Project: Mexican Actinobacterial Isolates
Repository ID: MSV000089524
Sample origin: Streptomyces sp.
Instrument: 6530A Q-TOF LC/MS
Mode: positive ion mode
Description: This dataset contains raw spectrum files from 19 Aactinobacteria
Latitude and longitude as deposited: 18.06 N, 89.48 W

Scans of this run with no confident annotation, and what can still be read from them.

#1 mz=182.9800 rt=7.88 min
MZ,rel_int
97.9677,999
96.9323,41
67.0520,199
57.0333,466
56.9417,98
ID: Reads as inorganic or metal-containing ion. A better scan would help confirm this. Confidence 0.74.

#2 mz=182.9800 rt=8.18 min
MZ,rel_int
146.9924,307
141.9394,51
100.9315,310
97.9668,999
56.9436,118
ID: Reads as inorganic or metal-containing ion. A better scan would help confirm this. Confidence 0.76.

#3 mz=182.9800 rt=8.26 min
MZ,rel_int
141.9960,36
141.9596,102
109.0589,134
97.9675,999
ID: Reads as inorganic or metal-containing ion. A better scan would help confirm this. Confidence 0.78.

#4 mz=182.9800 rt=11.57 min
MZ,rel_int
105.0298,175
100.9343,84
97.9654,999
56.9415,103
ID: Reads as inorganic or metal-containing ion. A better scan would help confirm this. Confidence 0.77.

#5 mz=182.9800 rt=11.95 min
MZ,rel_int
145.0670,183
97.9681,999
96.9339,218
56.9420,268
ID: Reads as inorganic or metal-containing ion. A better scan would help confirm this. Confidence 0.78.

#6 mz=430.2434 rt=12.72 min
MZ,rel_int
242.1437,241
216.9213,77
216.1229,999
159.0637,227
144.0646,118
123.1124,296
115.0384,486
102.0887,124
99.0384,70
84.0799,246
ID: [M+H]+ of C21H35NO8, probably COC(=O)CCC(=O)OCCN1C(C)(C)CC(OC(=O)CCC(=O)OC)CC1(C)C. Confidence 0.76.
Ranked candidates for C21H35NO8 [M+H]+: 0.76 COC(=O)CCC(=O)OCCN1C(C)(C)CC(OC(=O)CCC(=O)OC)CC1(C)C | 0.24 other
Peak formulas, by exact mass: 84.0799 C5H10N+ tetrahydropyridinium (piperidine type) | 115.0384 C5H7O3+ | 144.0646 C6H10NO3+ | 159.0637 C7H11O4+ | 216.1229 C10H18NO4+

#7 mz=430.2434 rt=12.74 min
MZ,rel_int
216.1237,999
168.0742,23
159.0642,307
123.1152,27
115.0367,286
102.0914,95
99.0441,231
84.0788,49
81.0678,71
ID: [M+H]+ of C21H35NO8, probably COC(=O)CCC(=O)OCCN1C(C)(C)CC(OC(=O)CCC(=O)OC)CC1(C)C. Likely class: Carboxylic acids and derivatives. Confidence 0.77.
Ranked candidates for C21H35NO8 [M+H]+: 0.77 COC(=O)CCC(=O)OCCN1C(C)(C)CC(OC(=O)CCC(=O)OC)CC1(C)C | 0.23 other
Peak formulas, by exact mass: 81.0678 C6H9+ | 84.0788 C5H10N+ tetrahydropyridinium (piperidine type) | 99.0441 C5H7O2+ | 102.0914 C5H12NO+ | 159.0642 C7H11O4+ | 216.1237 C10H18NO4+

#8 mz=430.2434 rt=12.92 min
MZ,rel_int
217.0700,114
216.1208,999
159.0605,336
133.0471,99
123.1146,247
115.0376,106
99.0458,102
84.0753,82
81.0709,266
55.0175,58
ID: [M+H]+ of C21H35NO8, probably COC(=O)CCC(=O)OCCN1C(C)(C)CC(OC(=O)CCC(=O)OC)CC1(C)C. Confidence 0.75.
Ranked candidates for C21H35NO8 [M+H]+: 0.75 COC(=O)CCC(=O)OCCN1C(C)(C)CC(OC(=O)CCC(=O)OC)CC1(C)C | 0.25 other
Peak formulas, by exact mass: 55.0175 C3H3O+ | 81.0709 C6H9+ | 99.0458 C5H7O2+ | 115.0376 C5H7O3+ | 216.1208 C10H18NO4+ | 217.0700 C9H13O6+

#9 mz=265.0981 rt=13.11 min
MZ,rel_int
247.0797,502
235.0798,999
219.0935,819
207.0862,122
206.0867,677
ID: Tentative composition C16H13N2O2+.

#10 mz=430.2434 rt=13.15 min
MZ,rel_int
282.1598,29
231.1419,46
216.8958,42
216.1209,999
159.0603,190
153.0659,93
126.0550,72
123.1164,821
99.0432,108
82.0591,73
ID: [M+H]+ of C21H35NO8, probably COC(=O)CCC(=O)OCCN1C(C)(C)CC(OC(=O)CCC(=O)OC)CC1(C)C. Confidence 0.74.
Ranked candidates for C21H35NO8 [M+H]+: 0.74 COC(=O)CCC(=O)OCCN1C(C)(C)CC(OC(=O)CCC(=O)OC)CC1(C)C | 0.26 other
Peak formulas, by exact mass: 99.0432 C5H7O2+ | 123.1164 C9H15+ | 126.0550 C6H8NO2+ | 216.1209 C10H18NO4+

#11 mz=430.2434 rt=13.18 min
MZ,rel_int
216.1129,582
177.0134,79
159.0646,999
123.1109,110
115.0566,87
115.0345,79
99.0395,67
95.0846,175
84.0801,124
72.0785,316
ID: [M+H]+ of C21H35NO8, probably COC(=O)CCC(=O)OCCN1C(C)(C)CC(OC(=O)CCC(=O)OC)CC1(C)C. A better scan would help confirm this. Confidence 0.73.
Ranked candidates for C21H35NO8 [M+H]+: 0.73 COC(=O)CCC(=O)OCCN1C(C)(C)CC(OC(=O)CCC(=O)OC)CC1(C)C | 0.27 other
Peak formulas, by exact mass: 84.0801 C5H10N+ tetrahydropyridinium (piperidine type) | 95.0846 C7H11+ | 159.0646 C7H11O4+

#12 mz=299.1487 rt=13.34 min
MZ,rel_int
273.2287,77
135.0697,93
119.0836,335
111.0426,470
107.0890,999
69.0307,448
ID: Ion formula C15H23O6+; adduct and structure open. A better scan would help confirm this. Some main peaks are unassigned, so the spectrum may be mixed.

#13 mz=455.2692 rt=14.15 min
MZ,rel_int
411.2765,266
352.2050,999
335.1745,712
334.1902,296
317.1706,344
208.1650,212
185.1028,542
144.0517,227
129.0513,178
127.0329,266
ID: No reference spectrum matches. No formula scored well. Precursor loses CO2 to 411.2765.

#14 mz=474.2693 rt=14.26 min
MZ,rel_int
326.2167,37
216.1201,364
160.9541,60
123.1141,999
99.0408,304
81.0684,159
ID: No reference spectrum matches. Candidate ion formulas, none certain: C21H41NNaO9+ 0.10.

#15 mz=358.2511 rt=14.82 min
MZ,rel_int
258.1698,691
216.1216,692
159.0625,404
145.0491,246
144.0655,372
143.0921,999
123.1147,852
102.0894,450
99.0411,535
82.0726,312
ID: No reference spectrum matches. No formula scored well.

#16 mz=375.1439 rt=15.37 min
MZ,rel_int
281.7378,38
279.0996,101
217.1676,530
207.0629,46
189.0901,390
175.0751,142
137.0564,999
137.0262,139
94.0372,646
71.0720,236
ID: Ion formula C20H23O7+; adduct and structure open. Some main peaks are unassigned, so the spectrum may be mixed.

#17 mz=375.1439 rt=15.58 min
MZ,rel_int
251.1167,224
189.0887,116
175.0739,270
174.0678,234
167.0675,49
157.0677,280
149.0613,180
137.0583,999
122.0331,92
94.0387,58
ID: Ion C20H23O7+, likely [M+H]+ of C20H22O7; structure open. A better scan would help confirm this. Confidence 0.82.
Ranked candidates for C20H22O7 [M+H]+: 0.23 Nortrachelogenin, COc1cc(CC2COC(=O)C2(O)Cc2ccc(O)c(OC)c2)ccc1O | 0.77 other
Peak formulas, by exact mass: 137.0583 C8H9O2+ | 149.0613 C9H9O2+ | 175.0739 C11H11O2+ | 189.0887 C12H13O2+

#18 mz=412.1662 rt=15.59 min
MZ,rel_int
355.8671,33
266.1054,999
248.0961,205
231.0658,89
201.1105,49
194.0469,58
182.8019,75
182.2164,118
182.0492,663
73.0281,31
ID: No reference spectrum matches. Candidate ion formulas, none certain: C23H27NO4P+ 0.21; C16H30NO9S+ 0.15. Precursor loses C6H10O4 to 266.1054.

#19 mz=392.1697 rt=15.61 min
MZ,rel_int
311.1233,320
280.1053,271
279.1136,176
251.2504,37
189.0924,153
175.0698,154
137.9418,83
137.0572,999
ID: Ion formula C20H26NO7+; adduct and structure open. Some main peaks are unassigned, so the spectrum may be mixed.

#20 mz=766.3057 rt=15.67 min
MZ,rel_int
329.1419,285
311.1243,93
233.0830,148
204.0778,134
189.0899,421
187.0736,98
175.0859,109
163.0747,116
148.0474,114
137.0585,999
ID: [2M+NH4]+ of C20H22O7; a weak lead is Nortrachelogenin, COc1cc(CC2COC(=O)C2(O)Cc2ccc(O)c(OC)c2)ccc1O or something close to it. Another ion of the same compound would help confirm this. Confidence 0.67.
Peak formulas, by exact mass: 137.0585 C8H9O2+ | 163.0747 C10H11O2+ | 187.0736 C12H11O2+ | 189.0899 C12H13O2+ | 311.1243 C19H19O4+ | 329.1419 C12H25O10+

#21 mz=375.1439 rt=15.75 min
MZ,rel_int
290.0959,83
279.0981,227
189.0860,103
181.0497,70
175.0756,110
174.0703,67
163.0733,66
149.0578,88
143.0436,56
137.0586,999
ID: [M+H]+ of C20H22O7; a weak lead is Nortrachelogenin, COc1cc(CC2COC(=O)C2(O)Cc2ccc(O)c(OC)c2)ccc1O or something close to it. Likely class: Furanoid lignans. Confidence 0.63.
Ranked candidates for C20H22O7 [M+H]+: 0.32 Nortrachelogenin, COc1cc(CC2COC(=O)C2(O)Cc2ccc(O)c(OC)c2)ccc1O | 0.07 Hydroxymatairesinol, COc1cc(CC2C(=O)OCC2C(O)c2ccc(O)c(OC)c2)ccc1O | 0.04 COc1cc(CC2(O)CC(c3ccc(O)c(OC)c3)COC2=O)ccc1O | 0.57 other
Peak formulas, by exact mass: 137.0586 C8H9O2+ | 149.0578 C9H9O2+ | 163.0733 C10H11O2+ | 175.0756 C11H11O2+ | 181.0497 C9H9O4+ | 279.0981 C18H15O3+ (loss of C2H8O4)

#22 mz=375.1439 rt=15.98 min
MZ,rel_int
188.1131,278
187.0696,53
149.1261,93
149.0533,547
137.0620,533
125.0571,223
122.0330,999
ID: Ion formula C20H23O7+; adduct and structure open. A better scan would help confirm this. Some main peaks are unassigned, so the spectrum may be mixed.

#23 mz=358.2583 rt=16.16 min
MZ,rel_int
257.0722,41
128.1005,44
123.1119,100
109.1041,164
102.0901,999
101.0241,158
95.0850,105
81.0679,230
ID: Tentative composition C19H36NO5+. Confidence 0.61.
Ranked candidates for C19H35NO5 [M+H]+: 0.12 CCCCOC(=O)CCC(=O)OC1CC(C)(C)N(CCO)C(C)(C)C1 (in silico) | 0.88 other
Peak formulas, by exact mass: 81.0679 C6H9+ | 95.0850 C7H11+ | 101.0241 C4H5O3+ | 102.0901 C5H12NO+

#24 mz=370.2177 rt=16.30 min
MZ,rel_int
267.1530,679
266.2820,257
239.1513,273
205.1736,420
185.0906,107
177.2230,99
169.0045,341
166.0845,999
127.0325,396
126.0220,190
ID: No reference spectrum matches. Candidate ion formulas, none certain: C18H32N3O3S+ 0.09.

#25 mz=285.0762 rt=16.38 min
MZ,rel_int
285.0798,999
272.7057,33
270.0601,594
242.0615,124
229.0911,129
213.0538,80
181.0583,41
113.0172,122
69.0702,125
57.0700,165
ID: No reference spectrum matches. No formula scored well. By mass alone: 69.0702 C5H9+, 57.0700 C4H9+.

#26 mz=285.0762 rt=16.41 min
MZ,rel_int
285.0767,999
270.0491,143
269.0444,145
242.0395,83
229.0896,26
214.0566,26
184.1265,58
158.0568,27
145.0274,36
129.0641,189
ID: Ion C16H13O5+, likely [M+H]+ of C16H12O5; structure open.

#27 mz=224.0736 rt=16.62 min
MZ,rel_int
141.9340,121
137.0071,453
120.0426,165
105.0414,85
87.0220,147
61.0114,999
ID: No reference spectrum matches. Candidate ion formulas, none certain: C11H14NO2S+ 0.79. If right, neutral C11H13NO2S, [M+H]+. Under C11H14NO2S+: fragments: 137.0071 C7H5OS+, 120.0426 C7H6NO+, 61.0114 C2H5S+.

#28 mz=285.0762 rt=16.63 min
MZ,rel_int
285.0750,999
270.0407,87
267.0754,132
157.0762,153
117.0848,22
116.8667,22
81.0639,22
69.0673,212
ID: Ion formula C16H13O5+; adduct and structure open. A better scan would help confirm this.

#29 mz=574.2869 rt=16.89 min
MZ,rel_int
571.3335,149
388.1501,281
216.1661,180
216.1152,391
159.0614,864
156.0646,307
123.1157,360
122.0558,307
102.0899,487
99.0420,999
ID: Tentative composition C27H44NO12+. A better scan would help confirm this. Confidence 0.75.
Peak formulas, by exact mass: 99.0420 C5H7O2+ | 102.0899 C5H12NO+ | 123.1157 C9H15+ | 156.0646 C7H10NO3+

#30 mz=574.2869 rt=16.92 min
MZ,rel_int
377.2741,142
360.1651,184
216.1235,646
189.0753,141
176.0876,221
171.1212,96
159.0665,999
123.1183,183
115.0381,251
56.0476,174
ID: Tentative composition C27H44NO12+. A better scan would help confirm this. Confidence 0.73.
Peak formulas, by exact mass: 56.0476 C3H6N+ | 115.0381 C5H7O3+ | 123.1183 C9H15+ | 159.0665 C7H11O4+ | 189.0753 C8H13O5+ | 216.1235 C10H18NO4+ | 360.1651 C16H26NO8+

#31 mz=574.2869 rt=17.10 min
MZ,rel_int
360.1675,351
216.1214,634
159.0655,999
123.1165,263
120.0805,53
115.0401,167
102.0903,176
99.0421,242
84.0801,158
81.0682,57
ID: Tentative composition C27H44NO12+. Confidence 0.78.
Peak formulas, by exact mass: 81.0682 C6H9+ | 84.0801 C5H10N+ | 99.0421 C5H7O2+ | 102.0903 C5H12NO+ | 115.0401 C5H7O3+ | 120.0805 C8H10N+ | 123.1165 C9H15+ | 159.0655 C7H11O4+ | 216.1214 C10H18NO4+ | 360.1675 C16H26NO8+

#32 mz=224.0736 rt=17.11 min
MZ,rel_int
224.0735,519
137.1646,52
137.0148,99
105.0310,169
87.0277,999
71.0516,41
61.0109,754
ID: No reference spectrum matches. Candidate ion formulas, none certain: C11H14NO2S+ 0.68. If right, neutral C11H13NO2S, [M+H]+. Under C11H14NO2S+: peaks explained: 87.0277 C4H7S+, 61.0109 C2H5S+.

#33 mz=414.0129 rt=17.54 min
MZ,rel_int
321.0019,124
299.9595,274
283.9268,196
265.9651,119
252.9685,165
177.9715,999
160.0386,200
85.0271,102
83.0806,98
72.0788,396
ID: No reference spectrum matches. No formula scored well. By mass alone: 72.0788 C4H10N+.

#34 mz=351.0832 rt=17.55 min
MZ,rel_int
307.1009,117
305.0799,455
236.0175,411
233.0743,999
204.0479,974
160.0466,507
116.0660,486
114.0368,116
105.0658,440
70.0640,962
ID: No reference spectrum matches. Candidate ion formulas, none certain: C12H19N2O8S+ 0.16. By mass alone: 70.0640 C4H8N+. Often a marker: 70.0640 (proline immonium); isomers are possible.
